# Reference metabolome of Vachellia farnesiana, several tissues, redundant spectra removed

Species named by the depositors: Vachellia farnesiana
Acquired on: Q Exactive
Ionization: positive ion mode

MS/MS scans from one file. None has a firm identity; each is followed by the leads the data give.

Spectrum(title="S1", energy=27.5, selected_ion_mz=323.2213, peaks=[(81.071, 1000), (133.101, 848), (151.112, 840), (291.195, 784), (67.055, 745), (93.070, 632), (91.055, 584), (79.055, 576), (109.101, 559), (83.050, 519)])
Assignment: Mass differences fit CH4O to 291.195. Tentatively the lipid FA 18:4;O2 methyl ester (C19H30O4, [M+H]+). Confidence 0.52.

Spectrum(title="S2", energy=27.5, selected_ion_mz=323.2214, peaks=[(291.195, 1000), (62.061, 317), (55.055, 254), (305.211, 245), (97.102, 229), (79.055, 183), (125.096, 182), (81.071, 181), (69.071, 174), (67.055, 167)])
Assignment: Mass differences fit H2O to 305.211, CH4O to 291.195. Tentatively the lipid FA 18:4;O2 methyl ester (C19H30O4, [M+H]+). Confidence 0.68.

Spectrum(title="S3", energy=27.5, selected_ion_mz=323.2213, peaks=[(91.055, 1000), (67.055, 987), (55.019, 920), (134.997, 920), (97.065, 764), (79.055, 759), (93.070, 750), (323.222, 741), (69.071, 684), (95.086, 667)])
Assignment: Ion C19H31O4+, likely [M+H]+ of C19H30O4; structure open. Confidence 0.84.

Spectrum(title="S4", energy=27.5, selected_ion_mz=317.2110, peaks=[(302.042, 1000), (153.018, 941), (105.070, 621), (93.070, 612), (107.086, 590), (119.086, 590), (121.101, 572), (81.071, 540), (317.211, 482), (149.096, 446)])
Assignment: Ion C20H29O3+, likely [M+H]+ of C20H28O3; structure open. Confidence 0.84.
Chance of each structure for C20H28O3 [M+H]+: C=CC1(C)CC2CCC3C(C)(C(=O)O)CCCC3(C)C2=CC1=O 0.22; hydroxyretinoate, CC(C=CC1=C(C)C(O)CCC1(C)C)=CC=CC(C)=CC(=O)O 0.07; other 0.71

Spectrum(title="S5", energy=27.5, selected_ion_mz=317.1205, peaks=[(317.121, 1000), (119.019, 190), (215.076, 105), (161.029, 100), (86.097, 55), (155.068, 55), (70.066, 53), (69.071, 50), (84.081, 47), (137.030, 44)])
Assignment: Mass differences fit C6H10O5 to 155.068.

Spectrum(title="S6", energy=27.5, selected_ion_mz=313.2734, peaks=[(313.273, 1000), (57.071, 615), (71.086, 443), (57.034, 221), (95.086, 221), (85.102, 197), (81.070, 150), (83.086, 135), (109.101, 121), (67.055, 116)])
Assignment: Likely the lipid MG 16:0 (C19H38O4, [M+H-H2O]+). Confidence 0.84.

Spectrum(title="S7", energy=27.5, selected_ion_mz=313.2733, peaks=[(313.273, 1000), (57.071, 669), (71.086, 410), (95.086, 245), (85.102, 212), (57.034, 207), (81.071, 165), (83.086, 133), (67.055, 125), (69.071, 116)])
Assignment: Likely the lipid MG 16:0 (C19H38O4, [M+H-H2O]+). Confidence 0.84.

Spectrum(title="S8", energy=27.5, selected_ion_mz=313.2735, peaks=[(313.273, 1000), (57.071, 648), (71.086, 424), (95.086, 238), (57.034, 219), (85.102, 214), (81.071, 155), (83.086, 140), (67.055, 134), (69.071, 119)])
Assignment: Likely the lipid MG 16:0 (C19H38O4, [M+H-H2O]+). Confidence 0.84.
